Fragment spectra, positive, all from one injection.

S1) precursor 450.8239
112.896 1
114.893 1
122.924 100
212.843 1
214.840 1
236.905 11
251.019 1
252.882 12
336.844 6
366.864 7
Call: Reads as inorganic or metal-containing ion. Estimated probability 0.80. Retention 1.0 min.

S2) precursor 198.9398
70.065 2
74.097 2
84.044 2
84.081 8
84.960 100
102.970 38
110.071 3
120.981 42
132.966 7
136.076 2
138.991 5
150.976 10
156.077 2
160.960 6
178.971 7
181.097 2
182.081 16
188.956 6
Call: Reads as inorganic or metal-containing ion. Estimated probability 0.80. Retention 1.0 min.

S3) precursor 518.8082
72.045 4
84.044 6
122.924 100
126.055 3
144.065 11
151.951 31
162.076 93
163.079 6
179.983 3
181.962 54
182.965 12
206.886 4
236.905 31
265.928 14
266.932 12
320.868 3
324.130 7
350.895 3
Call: Reads as inorganic or metal-containing ion. This scan alone may not settle the call. Estimated probability 0.78. Retention 1.0 min.

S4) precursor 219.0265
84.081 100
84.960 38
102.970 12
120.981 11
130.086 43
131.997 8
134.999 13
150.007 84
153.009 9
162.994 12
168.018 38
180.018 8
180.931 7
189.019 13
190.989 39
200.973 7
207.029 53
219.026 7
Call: Formula: undetermined. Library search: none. Retention 1.0 min.

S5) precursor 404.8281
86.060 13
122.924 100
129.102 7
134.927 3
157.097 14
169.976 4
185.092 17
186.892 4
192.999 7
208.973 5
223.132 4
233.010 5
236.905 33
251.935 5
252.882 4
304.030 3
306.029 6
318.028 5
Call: By mass alone: 157.097 C7H13N2O2+, 129.102 C6H13N2O+, 86.060 C4H8NO+. Formula: undetermined. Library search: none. Retention 1.0 min.

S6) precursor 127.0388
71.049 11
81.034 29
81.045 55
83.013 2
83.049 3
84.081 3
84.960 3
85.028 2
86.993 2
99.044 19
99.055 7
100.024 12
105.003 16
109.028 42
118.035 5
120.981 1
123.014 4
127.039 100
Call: Composition C6H7O3+; not identified further. Estimated probability 0.94. Retention 1.0 min.
Annotated peaks: m/z 71.049 C4H7O+ loss of C2O2; m/z 81.034 C5H5O+ loss of CH2O2; m/z 83.013 C4H3O2+ loss of C2H4O; m/z 83.049 C5H7O+ loss of CO2; m/z 85.028 C4H5O2+ loss of C2H2O; m/z 99.044 C5H7O2+ loss of CO; m/z 109.028 C6H5O2+ loss of H2O; m/z 127.039 precursor

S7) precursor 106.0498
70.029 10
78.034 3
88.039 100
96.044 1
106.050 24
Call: Likely SERINE, NC(CO)C(=O)O (C3H7NO3, [M+H]+). Class: Carboxylic acids and derivatives. Estimated probability 0.75. Retention 1.1 min.
Candidates for C3H7NO3 [M+H]+, with the chance of each: 0.75 SERINE, NC(CO)C(=O)O; 0.03 Isoserine, NCC(O)C(=O)O; 0.22 other
Annotated peaks: m/z 70.029 C3H4NO+ loss of 2 H2O; m/z 88.039 C3H6NO2+ loss of H2O; m/z 106.050 precursor

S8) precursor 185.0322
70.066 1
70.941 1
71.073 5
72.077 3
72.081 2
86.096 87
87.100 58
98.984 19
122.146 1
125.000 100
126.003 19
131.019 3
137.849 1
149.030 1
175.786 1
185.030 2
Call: Tentative composition C5H10KN2O3+. This ion alone may not settle the call. Retention 1.1 min.

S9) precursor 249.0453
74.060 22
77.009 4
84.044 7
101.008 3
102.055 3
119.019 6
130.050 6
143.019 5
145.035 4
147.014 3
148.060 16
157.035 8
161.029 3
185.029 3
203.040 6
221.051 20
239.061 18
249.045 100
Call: Precursor loses CO to 221.051, CH2O2 to 203.040, CH2O2 + H2O to 185.029. Formula: undetermined. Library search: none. Retention 1.1 min.

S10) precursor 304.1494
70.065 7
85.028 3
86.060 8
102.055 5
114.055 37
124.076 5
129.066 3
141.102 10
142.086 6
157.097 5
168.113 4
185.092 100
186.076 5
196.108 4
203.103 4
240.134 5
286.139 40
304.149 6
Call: Likely Nicotianamine, NC(CCNC(CCN1CCC1C(=O)O)C(=O)O)C(=O)O (C12H21N3O6, [M+H]+). Class: Carboxylic acids and derivatives. Estimated probability 0.75. Retention 1.1 min.
Candidates for C12H21N3O6 [M+H]+, with the chance of each: 0.75 Nicotianamine, NC(CCNC(CCN1CCC1C(=O)O)C(=O)O)C(=O)O; 0.25 other
Annotated peaks: m/z 70.065 C4H8N+; m/z 86.060 C4H8NO+; m/z 102.055 C4H8NO2+; m/z 114.055 C5H8NO2+ loss of C7H14N2O4; m/z 124.076 C7H10NO+ loss of C5H12N2O5; m/z 141.102 C7H13N2O+ loss of C5H9NO5; m/z 142.086 C7H12NO2+ loss of C5H10N2O4; m/z 157.097 C7H13N2O2+ loss of C5H9NO4; m/z 168.113 C8H14N3O+ loss of C4H8O5; m/z 185.092 C8H13N2O3+ loss of C4H9NO3; m/z 186.076 C8H12NO4+ loss of C4H10N2O2; m/z 196.108 C9H14N3O2+ loss of C3H8O4; m/z 240.134 C11H18N3O3+ loss of CH2O2 + H2O; m/z 286.139 C12H20N3O5+ loss of H2O; m/z 304.149 precursor

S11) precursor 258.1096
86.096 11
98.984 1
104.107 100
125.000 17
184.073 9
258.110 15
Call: Ranked ion formulas (unconfirmed): C8H21NO6P+ (100% of fragment height); C10H21KNO4+ (100% of fragment height). Under C8H21NO6P+: assigned ions: 184.073 C5H15NO4P+, 125.000 C2H6O4P+, 104.107 C5H14NO+, 86.096 C5H12N+. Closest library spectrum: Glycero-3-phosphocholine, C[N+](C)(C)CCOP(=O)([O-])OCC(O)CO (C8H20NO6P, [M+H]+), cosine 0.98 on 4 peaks; too weak to name it. Retention 1.1 min.

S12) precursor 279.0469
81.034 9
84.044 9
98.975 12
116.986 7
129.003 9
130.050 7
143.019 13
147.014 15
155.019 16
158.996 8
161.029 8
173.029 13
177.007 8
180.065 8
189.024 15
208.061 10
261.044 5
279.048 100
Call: By mass alone: 130.050 C5H8NO3+, 81.034 C5H5O+. Formula: undetermined. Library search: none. Retention 1.1 min.

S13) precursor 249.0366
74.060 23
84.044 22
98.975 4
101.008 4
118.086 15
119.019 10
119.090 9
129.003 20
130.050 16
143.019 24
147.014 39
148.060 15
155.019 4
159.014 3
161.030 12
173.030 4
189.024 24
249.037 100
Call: Tentative composition C10H10NaO6+. This ion alone may not settle the call. Much of the strong signal is not assigned to this ion. Retention 1.1 min.

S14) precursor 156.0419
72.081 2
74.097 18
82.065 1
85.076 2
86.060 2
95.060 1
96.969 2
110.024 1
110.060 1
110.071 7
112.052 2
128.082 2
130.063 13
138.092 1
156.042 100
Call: Tentative composition C5H11KNO2+. This ion alone may not settle the call. Retention 1.1 min.

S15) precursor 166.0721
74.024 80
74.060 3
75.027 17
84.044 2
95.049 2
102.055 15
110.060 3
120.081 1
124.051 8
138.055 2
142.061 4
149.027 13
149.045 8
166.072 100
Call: Likely formula C6H7N5O ([M+H]+, ion C6H8N5O+). Retention 1.1 min.

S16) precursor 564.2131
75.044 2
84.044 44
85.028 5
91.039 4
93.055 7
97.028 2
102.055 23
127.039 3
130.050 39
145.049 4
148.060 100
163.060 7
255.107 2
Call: By mass alone: 130.050 C5H8NO3+, 102.055 C4H8NO2+, 93.055 C3H9O3+, 84.044 C4H6NO+. Commonly read as 84.044 (glutamate or glutamine fragment), though other structures fit. Formula: undetermined. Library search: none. Retention 1.1 min.

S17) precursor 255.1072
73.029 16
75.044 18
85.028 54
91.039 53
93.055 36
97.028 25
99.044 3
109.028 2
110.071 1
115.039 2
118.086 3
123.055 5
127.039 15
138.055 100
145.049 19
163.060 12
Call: Composition C9H19O8+; not identified further. Class: Glycerolipids. Estimated probability 1.00. Retention 1.2 min.
Annotated peaks: m/z 73.029 C3H5O2+ loss of C6H14O6; m/z 75.044 C3H7O2+ loss of C6H12O6; m/z 85.028 C4H5O2+ loss of C5H14O6; m/z 91.039 C3H7O3+ loss of C6H12O5; m/z 93.055 C3H9O3+ loss of C6H10O5; m/z 97.028 C5H5O2+ loss of C4H14O6; m/z 127.039 C6H7O3+ loss of C3H12O5; m/z 145.049 C6H9O4+ loss of C3H10O4; m/z 163.060 C6H11O5+ loss of C3H8O3

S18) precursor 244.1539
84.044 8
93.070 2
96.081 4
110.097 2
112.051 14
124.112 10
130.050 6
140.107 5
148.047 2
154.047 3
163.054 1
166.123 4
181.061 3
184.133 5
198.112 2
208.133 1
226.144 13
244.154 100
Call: Composition C12H22NO4+; not identified further. Estimated probability 1.00. Retention 1.2 min.
Annotated peaks: m/z 84.044 C4H6NO+ loss of C8H16O3; m/z 93.070 C7H9+ loss of C5H13NO4; m/z 96.081 C6H10N+ loss of C6H12O4; m/z 110.097 C7H12N+ loss of C5H10O4; m/z 124.112 C8H14N+ loss of C4H8O4; m/z 130.050 C5H8NO3+ loss of C7H14O; m/z 140.107 C8H14NO+ loss of C4H8O3; m/z 166.123 C10H16NO+ loss of C2H6O3; m/z 184.133 C10H18NO2+ loss of C2H4O2; m/z 198.112 C10H16NO3+ loss of C2H6O; m/z 208.133 C12H18NO2+ loss of 2 H2O; m/z 226.144 C12H20NO3+ loss of H2O; m/z 244.154 precursor

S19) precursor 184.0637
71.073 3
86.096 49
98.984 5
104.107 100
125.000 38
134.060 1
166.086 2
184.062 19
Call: Likely choline sulfate, C[N+](C)(C)CCOS(=O)(=O)[O-] (C5H13NO4S, [M+H]+). Class: Organic sulfuric acids and derivatives. Estimated probability 0.74. Retention 1.2 min.
Candidates for C5H13NO4S [M+H]+, with the chance of each: 0.74 choline sulfate, C[N+](C)(C)CCOS(=O)(=O)[O-]; 0.26 other
Annotated peaks: m/z 86.096 C5H12N+ loss of H2O4S; m/z 104.107 C5H14NO+ choline; m/z 184.062 precursor

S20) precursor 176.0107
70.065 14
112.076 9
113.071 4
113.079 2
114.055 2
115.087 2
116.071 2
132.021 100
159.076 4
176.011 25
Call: Tentative composition C7H7KNO2+. This ion alone may not settle the call. Estimated probability 0.79. Retention 1.2 min.
Annotated peaks: m/z 132.021 C6H7KN+ loss of CO2; m/z 176.011 precursor

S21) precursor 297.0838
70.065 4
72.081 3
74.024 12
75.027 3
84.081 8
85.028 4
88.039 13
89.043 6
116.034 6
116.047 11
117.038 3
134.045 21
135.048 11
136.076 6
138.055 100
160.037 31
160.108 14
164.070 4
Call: Tentative composition C14H14N2NaO4+. This ion alone may not settle the call. Estimated probability 0.61. Retention 1.2 min.
Annotated peaks: m/z 74.024 C2H4NO2+; m/z 84.081 C5H10N+; m/z 85.028 C4H5O2+; m/z 88.039 C3H6NO2+; m/z 116.034 C4H6NO3+ loss of C10H8NNaO; m/z 116.047 C6H7NNa+ loss of C8H7NO4; m/z 134.045 C4H8NO4+ loss of C10H6NNa; m/z 136.076 C8H10NO+ loss of C6H4NNaO3; m/z 138.055 C7H8NO2+ loss of C7H6NNaO2; m/z 160.037 C7H7NNaO2+ loss of C7H7NO2; m/z 164.070 C9H10NO2+ loss of C5H4NNaO2

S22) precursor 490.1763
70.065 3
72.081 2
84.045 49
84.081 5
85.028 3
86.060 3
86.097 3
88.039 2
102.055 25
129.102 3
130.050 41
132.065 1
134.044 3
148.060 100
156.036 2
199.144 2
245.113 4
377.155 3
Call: By mass alone: 130.050 C5H8NO3+, 102.055 C4H8NO2+, 84.045 C4H6NO+. Commonly read as 84.045 (glutamate or glutamine fragment), though other structures fit. Ranked ion formulas (unconfirmed): C30H24N3O4+ (94% of fragment height). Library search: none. Retention 1.2 min.

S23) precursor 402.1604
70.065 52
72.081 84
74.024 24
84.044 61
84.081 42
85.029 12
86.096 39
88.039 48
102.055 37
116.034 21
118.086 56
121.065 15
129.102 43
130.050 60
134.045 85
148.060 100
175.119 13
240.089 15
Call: By mass alone: 130.050 C5H8NO3+, 129.102 C6H13N2O+, 121.065 C8H9O+, 118.086 C5H12NO2+, 116.034 C4H6NO3+, 102.055 C4H8NO2+, 88.039 C3H6NO2+, 86.096 C5H12N+, 85.029 C4H5O2+, 84.081 C5H10N+, 84.044 C4H6NO+, 74.024 C2H4NO2+, 72.081 C4H10N+, 70.065 C4H8N+. Commonly read as 86.096 (leucine or isoleucine immonium), 84.081 (lysine or pipecolate immonium), 84.044 (glutamate or glutamine fragment), though other structures fit. Formula: undetermined. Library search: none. Retention 1.2 min.

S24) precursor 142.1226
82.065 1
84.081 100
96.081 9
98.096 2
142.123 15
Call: Likely formula C8H15NO ([M+H]+, ion C8H16NO+). Estimated probability 0.74. Retention 1.2 min.
Candidates for C8H15NO [M+H]+, with the chance of each: 0.27 Hygrine, CC(=O)CC1CCCN1C; 0.19 Pelletierine, CC(=O)CC1CCCCN1; 0.54 other
Annotated peaks: m/z 84.081 C5H10N+ loss of C3H6O; m/z 96.081 C6H10N+ loss of C2H6O; m/z 142.123 precursor

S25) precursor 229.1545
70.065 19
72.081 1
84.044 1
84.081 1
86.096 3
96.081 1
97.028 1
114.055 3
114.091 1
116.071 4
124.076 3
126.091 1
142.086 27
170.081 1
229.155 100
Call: [M]+ of C11H21N2O3; best candidate, uncertain: Tmap, CC(C(=O)N1CCCC1C(=O)[O-])[N+](C)(C)C. Class: Carboxylic acids and derivatives. Estimated probability 0.68. Retention 1.2 min.
Candidates for C11H20N2O3 [M]+, with the chance of each: 0.68 Tmap, CC(C(=O)N1CCCC1C(=O)[O-])[N+](C)(C)C; 0.32 other
Annotated peaks: m/z 70.065 C4H8N+ loss of C7H13NO3; m/z 72.081 C4H10N+ loss of C7H11NO3; m/z 84.081 C5H10N+ loss of C6H11NO3; m/z 86.096 C5H12N+ loss of C6H9NO3; m/z 114.055 C5H8NO2+ loss of C6H13NO; m/z 116.071 C5H10NO2+ loss of C6H11NO; m/z 124.076 C7H10NO+ loss of C4H11NO2; m/z 142.086 C7H12NO2+ loss of C4H9NO; m/z 170.081 C8H12NO3+ loss of C3H9N; m/z 229.155 precursor

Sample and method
Organism or sample type: Solanum lycopersicum
Mass spectrometer: Q Exactive
Material: Leaves
Method: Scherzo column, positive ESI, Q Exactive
Extract: methanol-water (1:1)
Title: Tomato Endophyte Positive Mode
Repository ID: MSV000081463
